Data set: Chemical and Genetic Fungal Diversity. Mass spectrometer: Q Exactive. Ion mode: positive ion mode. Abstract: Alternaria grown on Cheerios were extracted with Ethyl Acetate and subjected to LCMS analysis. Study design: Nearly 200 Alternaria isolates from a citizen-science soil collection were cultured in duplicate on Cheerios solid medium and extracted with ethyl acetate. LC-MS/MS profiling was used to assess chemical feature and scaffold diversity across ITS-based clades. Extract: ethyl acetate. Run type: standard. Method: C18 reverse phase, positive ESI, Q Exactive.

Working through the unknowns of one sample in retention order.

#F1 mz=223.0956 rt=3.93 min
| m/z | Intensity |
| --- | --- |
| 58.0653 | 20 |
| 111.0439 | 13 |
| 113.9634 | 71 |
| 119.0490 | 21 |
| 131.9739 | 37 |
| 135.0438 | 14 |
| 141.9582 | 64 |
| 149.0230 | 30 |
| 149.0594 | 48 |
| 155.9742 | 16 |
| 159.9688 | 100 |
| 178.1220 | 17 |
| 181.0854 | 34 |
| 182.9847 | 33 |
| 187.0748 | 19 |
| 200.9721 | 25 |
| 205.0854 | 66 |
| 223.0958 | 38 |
Ion C12H15O4+, likely [M+H]+ of C12H14O4; structure open. Much of the strong signal is not assigned to this ion.

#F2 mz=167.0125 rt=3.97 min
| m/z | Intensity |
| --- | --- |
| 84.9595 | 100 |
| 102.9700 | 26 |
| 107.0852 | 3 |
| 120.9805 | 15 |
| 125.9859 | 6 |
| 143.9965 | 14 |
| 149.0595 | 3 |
Reads as inorganic or metal-containing ion.

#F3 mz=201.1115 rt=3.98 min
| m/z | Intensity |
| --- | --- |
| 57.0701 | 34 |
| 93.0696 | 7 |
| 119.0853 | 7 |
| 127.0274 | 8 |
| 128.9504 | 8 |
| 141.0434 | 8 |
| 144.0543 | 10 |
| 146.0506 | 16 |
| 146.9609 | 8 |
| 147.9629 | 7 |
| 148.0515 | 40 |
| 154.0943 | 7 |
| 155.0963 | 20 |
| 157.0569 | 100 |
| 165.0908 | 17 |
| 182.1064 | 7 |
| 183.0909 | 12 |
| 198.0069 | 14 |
The ion is C10H17O4+. A better scan would help confirm this.

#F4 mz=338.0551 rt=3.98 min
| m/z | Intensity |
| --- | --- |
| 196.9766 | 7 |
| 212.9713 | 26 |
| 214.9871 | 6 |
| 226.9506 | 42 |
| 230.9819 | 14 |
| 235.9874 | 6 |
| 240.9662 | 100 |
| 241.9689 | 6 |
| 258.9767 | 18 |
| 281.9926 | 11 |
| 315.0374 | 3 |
Reads as inorganic or metal-containing ion.

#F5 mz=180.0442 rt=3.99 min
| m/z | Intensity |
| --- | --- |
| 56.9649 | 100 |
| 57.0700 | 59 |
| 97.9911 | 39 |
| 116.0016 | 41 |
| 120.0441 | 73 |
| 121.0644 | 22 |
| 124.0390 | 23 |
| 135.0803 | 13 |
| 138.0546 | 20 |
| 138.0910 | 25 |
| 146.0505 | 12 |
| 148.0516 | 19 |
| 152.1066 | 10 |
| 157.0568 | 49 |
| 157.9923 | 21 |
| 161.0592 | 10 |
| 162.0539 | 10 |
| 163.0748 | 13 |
By mass alone: 57.0700 C4H9+.

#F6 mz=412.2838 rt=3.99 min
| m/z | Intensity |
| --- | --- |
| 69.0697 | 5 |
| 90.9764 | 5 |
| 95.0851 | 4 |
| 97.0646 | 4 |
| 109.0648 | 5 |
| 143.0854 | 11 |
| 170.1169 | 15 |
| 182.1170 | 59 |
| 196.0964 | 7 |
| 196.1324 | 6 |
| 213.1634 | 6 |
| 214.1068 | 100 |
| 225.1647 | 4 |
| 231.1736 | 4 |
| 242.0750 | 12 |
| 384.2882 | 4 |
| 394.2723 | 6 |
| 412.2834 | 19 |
The ion is C26H38NO3+. Much of the strong signal is not assigned to this ion.

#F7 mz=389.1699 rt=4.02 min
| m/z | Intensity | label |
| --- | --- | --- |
| 235.0882 | 4 |  |
| 270.0761 | 3 |  |
| 298.0700 | 11 |  |
| 316.0806 | 100 | C16H14NO6+ (C4H11N lost) |
| 317.0841 | 12 |  |
| 319.1087 | 40 |  |
| 320.1116 | 6 |  |
| 333.0884 | 5 |  |
| 344.1111 | 11 | C18H18NO6+ (C2H7N lost) |
| 347.1028 | 4 |  |
Ion C20H25N2O6+, likely [M+H]+ of C20H24N2O6; structure open. A better scan would help confirm this.

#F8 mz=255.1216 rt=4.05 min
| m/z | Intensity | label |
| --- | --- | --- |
| 57.0700 | 20 | C4H9+ |
| 71.0855 | 3 |  |
| 81.0698 | 5 | C6H9+ |
| 83.0853 | 4 | C6H11+ |
| 95.0853 | 5 | C7H11+ |
| 135.1166 | 3 |  |
| 139.0387 | 5 | C7H7O3+ |
| 153.0542 | 11 | C8H9O3+ |
| 171.0648 | 24 | C8H11O4+ (C5H8O lost) |
| 172.0963 | 4 |  |
| 198.1122 | 3 |  |
| 199.0596 | 4 | C9H11O5+ (C4H8 lost) |
| 213.1304 | 4 |  |
| 214.0476 | 5 |  |
| 214.1069 | 6 |  |
| 227.1271 | 100 | C12H19O4+ (CO lost) |
| 228.1308 | 6 |  |
| 255.1211 | 26 | C13H19O5+ (precursor) |
Ion formula probably C13H19O5+.

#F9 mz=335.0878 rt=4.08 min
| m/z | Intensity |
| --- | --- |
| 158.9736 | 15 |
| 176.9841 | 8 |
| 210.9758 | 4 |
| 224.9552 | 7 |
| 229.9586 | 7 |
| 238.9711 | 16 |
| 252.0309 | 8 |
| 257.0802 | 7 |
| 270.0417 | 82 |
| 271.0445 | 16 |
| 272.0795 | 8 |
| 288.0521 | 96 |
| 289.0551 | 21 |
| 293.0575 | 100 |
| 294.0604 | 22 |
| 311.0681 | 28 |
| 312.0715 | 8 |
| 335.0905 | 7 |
Probably not a sample metabolite as such: calcium adduct ion, CaC11H21NO8+.

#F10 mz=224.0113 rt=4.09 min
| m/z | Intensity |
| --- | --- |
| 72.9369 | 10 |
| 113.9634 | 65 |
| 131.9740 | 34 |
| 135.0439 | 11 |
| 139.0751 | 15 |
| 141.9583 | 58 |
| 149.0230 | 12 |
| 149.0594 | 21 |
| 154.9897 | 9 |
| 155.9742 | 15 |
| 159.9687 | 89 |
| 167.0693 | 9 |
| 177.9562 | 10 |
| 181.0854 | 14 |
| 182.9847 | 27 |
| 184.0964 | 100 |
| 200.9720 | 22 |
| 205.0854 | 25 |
Probably not a sample metabolite as such: iron adduct ion, FeC7H10N3O2+.

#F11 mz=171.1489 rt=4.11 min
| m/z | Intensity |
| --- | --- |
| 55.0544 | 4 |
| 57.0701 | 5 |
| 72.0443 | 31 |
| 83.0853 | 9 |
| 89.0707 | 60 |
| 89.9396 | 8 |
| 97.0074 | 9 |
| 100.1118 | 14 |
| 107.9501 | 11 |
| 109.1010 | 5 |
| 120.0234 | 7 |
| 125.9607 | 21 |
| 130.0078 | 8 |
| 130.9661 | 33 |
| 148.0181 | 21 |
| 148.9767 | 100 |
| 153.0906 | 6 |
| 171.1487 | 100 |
Ion formula probably C9H19N2O+.

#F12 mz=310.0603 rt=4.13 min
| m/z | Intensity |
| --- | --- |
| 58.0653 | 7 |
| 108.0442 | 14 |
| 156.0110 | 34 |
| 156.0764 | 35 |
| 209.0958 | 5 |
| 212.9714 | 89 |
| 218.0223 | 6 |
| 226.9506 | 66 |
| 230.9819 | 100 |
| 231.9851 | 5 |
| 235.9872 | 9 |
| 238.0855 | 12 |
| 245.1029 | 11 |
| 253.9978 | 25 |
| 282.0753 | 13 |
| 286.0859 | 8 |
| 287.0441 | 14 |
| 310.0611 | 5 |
Reads as inorganic or metal-containing ion.

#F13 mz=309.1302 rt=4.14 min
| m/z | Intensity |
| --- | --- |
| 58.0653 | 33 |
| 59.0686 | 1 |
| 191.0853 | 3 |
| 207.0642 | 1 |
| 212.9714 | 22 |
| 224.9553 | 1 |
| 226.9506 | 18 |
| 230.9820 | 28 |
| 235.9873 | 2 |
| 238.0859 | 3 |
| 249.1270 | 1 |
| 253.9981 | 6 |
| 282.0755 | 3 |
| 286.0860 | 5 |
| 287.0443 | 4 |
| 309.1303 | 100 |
Ion formula probably C14H22NaO6+. A better scan would help confirm this.

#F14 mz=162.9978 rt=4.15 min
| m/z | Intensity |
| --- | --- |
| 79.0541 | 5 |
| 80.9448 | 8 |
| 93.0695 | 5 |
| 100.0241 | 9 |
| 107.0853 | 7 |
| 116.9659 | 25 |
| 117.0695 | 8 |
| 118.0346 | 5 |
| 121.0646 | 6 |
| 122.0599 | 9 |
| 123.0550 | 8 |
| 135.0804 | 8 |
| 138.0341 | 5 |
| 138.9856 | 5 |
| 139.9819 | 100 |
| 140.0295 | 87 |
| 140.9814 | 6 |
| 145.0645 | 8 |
Reads as inorganic or metal-containing ion. A better scan would help confirm this.

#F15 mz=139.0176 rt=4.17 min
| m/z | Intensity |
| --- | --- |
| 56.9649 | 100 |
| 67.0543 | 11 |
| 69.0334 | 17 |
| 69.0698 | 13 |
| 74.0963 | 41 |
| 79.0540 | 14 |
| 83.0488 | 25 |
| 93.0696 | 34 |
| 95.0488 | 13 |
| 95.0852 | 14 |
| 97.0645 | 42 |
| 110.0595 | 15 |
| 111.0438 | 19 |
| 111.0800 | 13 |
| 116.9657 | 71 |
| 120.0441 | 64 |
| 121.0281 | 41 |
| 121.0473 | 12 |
Probably not a sample metabolite as such: calcium adduct ion, CaC4H7N2O+. A better scan would help confirm this.

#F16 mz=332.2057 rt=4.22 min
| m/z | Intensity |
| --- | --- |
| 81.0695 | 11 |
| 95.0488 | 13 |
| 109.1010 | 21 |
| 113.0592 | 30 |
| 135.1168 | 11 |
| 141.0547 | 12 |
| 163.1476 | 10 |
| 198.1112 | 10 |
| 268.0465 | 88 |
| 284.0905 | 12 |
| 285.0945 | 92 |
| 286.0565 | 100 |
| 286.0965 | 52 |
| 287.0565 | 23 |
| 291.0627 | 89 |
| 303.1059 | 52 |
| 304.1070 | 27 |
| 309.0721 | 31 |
Ion formula probably C16H30NO6+. A better scan would help confirm this. Much of the strong signal is not assigned to this ion.

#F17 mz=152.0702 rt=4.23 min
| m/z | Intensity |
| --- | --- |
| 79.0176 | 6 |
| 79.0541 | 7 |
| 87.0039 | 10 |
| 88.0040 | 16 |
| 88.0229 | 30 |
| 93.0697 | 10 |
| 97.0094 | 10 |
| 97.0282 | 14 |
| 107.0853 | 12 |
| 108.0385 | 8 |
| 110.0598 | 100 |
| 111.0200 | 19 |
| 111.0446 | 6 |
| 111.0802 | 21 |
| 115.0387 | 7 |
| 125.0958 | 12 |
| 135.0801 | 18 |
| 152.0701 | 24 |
Ion C8H10NO2+, likely [M+H]+ of C8H9NO2; structure open.

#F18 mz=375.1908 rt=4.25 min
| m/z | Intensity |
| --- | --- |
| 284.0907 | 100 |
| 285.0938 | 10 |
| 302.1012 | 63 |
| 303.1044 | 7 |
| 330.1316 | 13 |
Ion formula probably C20H27N2O5+. Much of the strong signal is not assigned to this ion.

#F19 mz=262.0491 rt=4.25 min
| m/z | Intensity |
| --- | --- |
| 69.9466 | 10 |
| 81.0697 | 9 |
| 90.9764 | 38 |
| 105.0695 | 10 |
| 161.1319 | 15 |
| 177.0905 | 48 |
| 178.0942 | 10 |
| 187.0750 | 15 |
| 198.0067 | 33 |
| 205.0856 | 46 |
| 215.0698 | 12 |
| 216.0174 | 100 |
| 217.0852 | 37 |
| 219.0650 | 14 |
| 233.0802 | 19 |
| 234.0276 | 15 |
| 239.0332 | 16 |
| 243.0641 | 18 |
Probably not a sample metabolite as such: calcium adduct ion, CaC7H15N4O2Cl+.

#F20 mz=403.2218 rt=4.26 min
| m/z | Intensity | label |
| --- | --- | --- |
| 74.0963 | 100 | C4H12N+ |
| 75.0997 | 4 |  |
| 284.0907 | 56 |  |
| 285.0942 | 5 |  |
| 302.1012 | 28 | C16H16NO5+ |
| 330.1325 | 9 | C18H20NO5+ (C4H11N lost) |
Ion formula probably C22H31N2O5+.

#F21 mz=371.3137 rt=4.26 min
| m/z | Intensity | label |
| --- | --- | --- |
| 55.0545 | 9 | C4H7+ |
| 57.0701 | 18 | C4H9+ from *CCCC |
| 71.0854 | 23 | C5H11+ |
| 83.0488 | 3 |  |
| 97.1010 | 9 | C7H13+ |
| 101.0596 | 50 | C5H9O2+ |
| 102.0911 | 24 |  |
| 111.0438 | 41 | C6H7O2+ |
| 129.0543 | 74 | C6H9O3+ |
| 147.0648 | 100 | C6H11O4+ |
| 242.0753 | 8 |  |
Likely Di(2-ethylhexyl) adipate, CCCCC(CC)COC(=O)CCCCC(=O)OCC(CC)CCCC (C22H42O4, [M+H]+). Class: Fatty Acyls.
Possible structures for C22H42O4 [M+H]+ (probability): Di(2-ethylhexyl) adipate, CCCCC(CC)COC(=O)CCCCC(=O)OCC(CC)CCCC (0.88) | none of these (0.12)

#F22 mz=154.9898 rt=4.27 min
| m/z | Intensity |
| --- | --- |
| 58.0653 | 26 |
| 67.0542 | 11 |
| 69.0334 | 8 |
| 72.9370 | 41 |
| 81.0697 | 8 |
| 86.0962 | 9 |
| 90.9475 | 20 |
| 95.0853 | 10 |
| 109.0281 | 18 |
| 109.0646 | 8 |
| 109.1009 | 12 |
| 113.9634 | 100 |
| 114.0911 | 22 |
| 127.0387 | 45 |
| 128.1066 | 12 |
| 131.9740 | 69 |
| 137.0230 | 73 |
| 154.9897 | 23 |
Probably not a sample metabolite as such: iron adduct ion, FeC4H7N2O+.

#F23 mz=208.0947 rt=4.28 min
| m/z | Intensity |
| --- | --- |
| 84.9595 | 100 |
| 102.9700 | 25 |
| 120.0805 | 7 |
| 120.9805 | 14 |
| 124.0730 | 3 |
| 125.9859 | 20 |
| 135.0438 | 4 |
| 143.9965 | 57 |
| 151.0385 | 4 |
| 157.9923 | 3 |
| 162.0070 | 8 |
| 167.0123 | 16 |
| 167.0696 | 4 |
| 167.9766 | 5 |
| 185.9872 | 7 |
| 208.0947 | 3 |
Ion formula probably C9H15NNaO3+. The call may need more than this one scan. Much of the strong signal is not assigned to this ion.

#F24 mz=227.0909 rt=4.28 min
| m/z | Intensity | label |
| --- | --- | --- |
| 84.9595 | 4 |  |
| 90.9765 | 7 |  |
| 146.9609 | 4 |  |
| 157.9923 | 3 |  |
| 162.0071 | 6 |  |
| 163.1116 | 4 |  |
| 163.9399 | 10 |  |
| 167.0699 | 100 | C9H11O3+ (C2H4O2 lost) |
| 168.0734 | 6 |  |
| 181.9505 | 9 |  |
| 185.1001 | 8 |  |
| 185.9869 | 3 |  |
| 186.9557 | 6 |  |
| 199.0186 | 4 |  |
| 209.1172 | 3 |  |
| 227.0907 | 30 | C11H15O5+ (precursor) |
Ion C11H15O5+, likely [M+H]+ of C11H14O5; structure open. A better scan would help confirm this.

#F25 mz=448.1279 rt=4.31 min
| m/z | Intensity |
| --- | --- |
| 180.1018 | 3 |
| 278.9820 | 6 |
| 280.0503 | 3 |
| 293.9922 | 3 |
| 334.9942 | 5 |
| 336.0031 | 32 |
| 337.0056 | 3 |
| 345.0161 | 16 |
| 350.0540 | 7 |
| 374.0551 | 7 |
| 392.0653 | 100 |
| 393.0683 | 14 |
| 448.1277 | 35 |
Reads as metal adduct ion.
